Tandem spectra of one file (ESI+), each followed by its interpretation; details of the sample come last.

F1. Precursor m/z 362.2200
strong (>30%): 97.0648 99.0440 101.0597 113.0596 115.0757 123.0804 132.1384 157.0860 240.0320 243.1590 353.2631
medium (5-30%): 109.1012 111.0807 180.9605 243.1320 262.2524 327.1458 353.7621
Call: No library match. No confident formula. Small ions: 157.0860 C8H13O3+, 132.1384 C7H18NO+, 115.0757 C6H11O2+, 111.0807 C7H11O+, 109.1012 C8H13+, 101.0597 C5H9O2+. tR 987 s.

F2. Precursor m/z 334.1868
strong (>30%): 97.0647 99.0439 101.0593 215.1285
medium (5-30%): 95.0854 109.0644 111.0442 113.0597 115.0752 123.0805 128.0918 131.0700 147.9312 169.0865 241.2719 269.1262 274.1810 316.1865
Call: Tentative composition C15H28NO7+. The call may need more than this one scan. tR 995 s.
Peak formulas, by exact mass: 95.0854 C7H11+; 97.0647 C6H9O+; 99.0439 C5H7O2+; 101.0593 C5H9O2+; 109.0644 C7H9O+; 111.0442 C6H7O2+; 113.0597 C6H9O2+; 115.0752 C6H11O2+; 123.0805 C8H11O+; 131.0700 C6H11O3+; 169.0865 C9H13O3+; 215.1285 C11H19O4+; 269.1262 C13H19NO5+•

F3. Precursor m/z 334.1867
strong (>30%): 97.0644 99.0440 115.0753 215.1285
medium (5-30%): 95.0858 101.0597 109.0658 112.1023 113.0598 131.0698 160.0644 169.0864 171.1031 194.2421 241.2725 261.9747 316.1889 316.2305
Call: Tentative composition C15H28NO7+. The call may need more than this one scan. tR 1013 s.
Peak formulas, by exact mass: 95.0858 C7H11+; 97.0644 C6H9O+; 99.0440 C5H7O2+; 101.0597 C5H9O2+; 109.0658 C7H9O+; 113.0598 C6H9O2+; 115.0753 C6H11O2+; 131.0698 C6H11O3+; 169.0864 C9H13O3+; 215.1285 C11H19O4+

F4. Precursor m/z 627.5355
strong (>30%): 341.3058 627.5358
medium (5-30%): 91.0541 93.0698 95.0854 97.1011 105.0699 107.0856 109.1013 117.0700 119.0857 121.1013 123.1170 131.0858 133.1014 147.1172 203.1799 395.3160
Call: Tentative composition C41H71O4+. tR 1018 s.
Peak formulas, by exact mass: 91.0541 C7H7+; 93.0698 C7H9+; 95.0854 C7H11+; 97.1011 C7H13+; 105.0699 C8H9+; 107.0856 C8H11+; 109.1013 C8H13+; 117.0700 C9H9+; 119.0857 C9H11+; 121.1013 C9H13+; 123.1170 C9H15+; 131.0858 C10H11+; 133.1014 C10H13+; 147.1172 C11H15+; 203.1799 C15H23+; 341.3058 C21H41O3+; 395.3160 C24H43O4+; 627.5358 C41H71O4+ (precursor)

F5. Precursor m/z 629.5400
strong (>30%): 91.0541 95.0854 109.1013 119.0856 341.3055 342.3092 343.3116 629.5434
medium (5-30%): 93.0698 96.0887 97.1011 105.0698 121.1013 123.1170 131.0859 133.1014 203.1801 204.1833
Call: Tentative composition C41H71O4+. The selected precursor is its M+2 isotope peak. tR 1026 s.

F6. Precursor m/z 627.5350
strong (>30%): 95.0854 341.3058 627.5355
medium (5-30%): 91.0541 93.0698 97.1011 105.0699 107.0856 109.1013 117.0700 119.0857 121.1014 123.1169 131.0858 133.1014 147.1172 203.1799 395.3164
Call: Tentative composition C41H71O4+. tR 1027 s.
Peak formulas, by exact mass: 91.0541 C7H7+; 93.0698 C7H9+; 95.0854 C7H11+; 97.1011 C7H13+; 105.0699 C8H9+; 107.0856 C8H11+; 109.1013 C8H13+; 117.0700 C9H9+; 119.0857 C9H11+; 121.1014 C9H13+; 123.1169 C9H15+; 131.0858 C10H11+; 133.1014 C10H13+; 147.1172 C11H15+; 203.1799 C15H23+; 341.3058 C21H41O3+; 395.3164 C24H43O4+; 627.5355 C41H71O4+ (precursor)

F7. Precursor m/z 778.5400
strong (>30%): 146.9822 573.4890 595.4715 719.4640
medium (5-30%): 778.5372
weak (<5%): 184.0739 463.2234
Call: Tentative composition C42H78NNaO8P+. Class: Glycerophospholipids. tR 1057 s.
Peak formulas, by exact mass: 146.9822 C2H5NaO4P+; 573.4890 C37H65O4+; 719.4640 C39H69NaO8P+; 778.5372 C42H78NNaO8P+ (precursor)

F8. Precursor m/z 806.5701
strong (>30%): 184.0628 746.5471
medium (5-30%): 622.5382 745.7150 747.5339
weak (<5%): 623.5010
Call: Tentative composition C46H81NO8P+. Some main peaks are unassigned, so the spectrum may be mixed. tR 1070 s.

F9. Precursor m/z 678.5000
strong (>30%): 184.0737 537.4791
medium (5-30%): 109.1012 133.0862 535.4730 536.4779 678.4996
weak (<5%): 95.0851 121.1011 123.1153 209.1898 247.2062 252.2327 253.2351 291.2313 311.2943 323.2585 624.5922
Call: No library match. No confident formula. Mass differences fit C2H8NO4P to 537.4791. Small ions: 133.0862 C6H13O3+, 109.1012 C8H13+. tR 1083 s.

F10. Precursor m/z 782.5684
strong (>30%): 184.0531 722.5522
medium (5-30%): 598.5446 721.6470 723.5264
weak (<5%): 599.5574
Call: Likely the lipid PC 36:4 (C44H80NO8P, [M+H]+). tR 1133 s.
Peak formulas, by exact mass: 722.5522 C42H77NO6P+

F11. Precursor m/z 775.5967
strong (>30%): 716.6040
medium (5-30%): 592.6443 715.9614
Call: Tentative composition C42H84N2O8P+. A better scan would help confirm this. tR 1160 s.

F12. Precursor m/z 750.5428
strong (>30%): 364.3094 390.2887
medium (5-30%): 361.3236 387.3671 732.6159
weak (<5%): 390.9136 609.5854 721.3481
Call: Tentative composition C43H77NO7P+. A better scan would help confirm this. tR 1217 s.

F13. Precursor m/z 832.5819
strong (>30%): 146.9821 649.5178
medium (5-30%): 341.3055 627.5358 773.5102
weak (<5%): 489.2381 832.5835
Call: A weak lead: PC 38:4, C46H84NO8P, [M+Na]+. tR 1237 s.
Peak formulas, by exact mass: 146.9821 C2H5NaO4P+; 341.3055 C21H41O3+; 489.2381 C25H39NaO6P+; 773.5102 C43H75NaO8P+; 832.5835 C46H84NNaO8P+ (precursor)

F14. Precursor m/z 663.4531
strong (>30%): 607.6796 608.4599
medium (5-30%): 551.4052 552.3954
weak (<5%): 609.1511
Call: Composition C42H64O4P+; not identified further. A better scan would help confirm this. Some main peaks are unassigned, so the spectrum may be mixed. tR 1267 s.

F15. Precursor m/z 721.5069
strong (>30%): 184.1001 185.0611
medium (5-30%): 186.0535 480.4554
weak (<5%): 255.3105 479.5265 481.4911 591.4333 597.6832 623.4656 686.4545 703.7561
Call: Tentative composition C38H73O12+. A better scan would help confirm this. tR 1274 s.

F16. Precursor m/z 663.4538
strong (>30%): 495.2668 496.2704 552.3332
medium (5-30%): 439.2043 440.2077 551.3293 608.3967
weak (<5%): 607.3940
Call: Likely Tris(2,4-di-tert-butylphenyl)phosphate, CC(C)(C)c1ccc(OP(=O)(Oc2ccc(C(C)(C)C)cc2C(C)(C)C)Oc2ccc(C(C)(C)C)cc2C(C)(C)C)c(C(C)(C)C)c1 (C42H63O4P, [M+H]+). tR 1276 s.

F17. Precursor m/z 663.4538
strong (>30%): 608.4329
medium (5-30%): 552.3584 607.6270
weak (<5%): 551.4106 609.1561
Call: Likely Tris(2,4-di-tert-butylphenyl)phosphate, CC(C)(C)c1ccc(OP(=O)(Oc2ccc(C(C)(C)C)cc2C(C)(C)C)Oc2ccc(C(C)(C)C)cc2C(C)(C)C)c(C(C)(C)C)c1 (C42H63O4P, [M+H]+). A better scan would help confirm this. tR 1276 s.
Candidates for C42H63O4P [M+H]+, with the chance of each: Tris(2,4-di-tert-butylphenyl)phosphate, CC(C)(C)c1ccc(OP(=O)(Oc2ccc(C(C)(C)C)cc2C(C)(C)C)Oc2ccc(C(C)(C)C)cc2C(C)(C)C)c(C(C)(C)C)c1 0.77; something else 0.23
Peak formulas, by exact mass: 608.4329 C39H61O3P+•

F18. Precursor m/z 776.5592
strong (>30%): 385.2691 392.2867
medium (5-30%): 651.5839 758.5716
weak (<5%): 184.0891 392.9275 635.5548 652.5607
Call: Composition C45H79NO7P+; not identified further. A better scan would help confirm this. tR 1289 s.

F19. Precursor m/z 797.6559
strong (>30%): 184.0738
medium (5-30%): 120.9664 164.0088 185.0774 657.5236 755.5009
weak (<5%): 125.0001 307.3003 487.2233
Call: Tentative composition C46H90N2O6P+. A better scan would help confirm this. tR 1294 s.
Peak formulas, by exact mass: 125.0001 C2H6O4P+; 184.0738 C5H15NO4P+; 657.5236 C38H74O6P+

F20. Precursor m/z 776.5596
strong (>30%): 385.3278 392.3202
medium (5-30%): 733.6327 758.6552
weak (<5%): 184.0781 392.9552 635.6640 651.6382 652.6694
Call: Composition C45H79NO7P+; not identified further. A better scan would help confirm this. tR 1299 s.

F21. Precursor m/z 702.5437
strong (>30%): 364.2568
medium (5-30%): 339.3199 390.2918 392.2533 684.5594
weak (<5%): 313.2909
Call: Composition C39H77NO7P+; not identified further. A better scan would help confirm this. Some main peaks are unassigned, so the spectrum may be mixed. tR 1307 s.

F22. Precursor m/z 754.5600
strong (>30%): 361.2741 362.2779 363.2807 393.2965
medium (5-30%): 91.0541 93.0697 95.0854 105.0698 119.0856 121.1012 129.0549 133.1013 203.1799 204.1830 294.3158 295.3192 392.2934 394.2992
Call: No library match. No confident formula. Small ions: 133.1013 C10H13+, 129.0549 C6H9O3+, 121.1012 C9H13+, 119.0856 C9H11+, 105.0698 C8H9+, 95.0854 C7H11+, 93.0697 C7H9+, 91.0541 C7H7+. tR 1311 s.

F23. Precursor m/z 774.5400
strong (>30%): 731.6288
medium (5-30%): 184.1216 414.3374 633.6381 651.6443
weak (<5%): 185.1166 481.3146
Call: Tentative composition C43H78NNaO7P+. A better scan would help confirm this. Some main peaks are unassigned, so the spectrum may be mixed. tR 1312 s.

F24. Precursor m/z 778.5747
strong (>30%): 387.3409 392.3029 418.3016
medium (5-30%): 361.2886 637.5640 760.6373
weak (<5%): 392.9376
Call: Tentative composition C45H81NO7P+. tR 1316 s.

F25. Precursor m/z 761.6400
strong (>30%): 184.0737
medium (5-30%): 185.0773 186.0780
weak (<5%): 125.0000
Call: Likely the lipid SM 38:1;O2 (C43H87N2O6P, [M+H]+). The selected precursor is its M+2 isotope peak. tR 1331 s.

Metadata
Acquired on: LTQ Velos ETD
Study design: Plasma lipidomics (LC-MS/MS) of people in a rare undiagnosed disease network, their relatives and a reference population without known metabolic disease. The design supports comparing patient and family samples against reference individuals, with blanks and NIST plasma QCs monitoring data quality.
Run type: pooled QC
Method: LC-MS/MS lipidomics positive mode
Title: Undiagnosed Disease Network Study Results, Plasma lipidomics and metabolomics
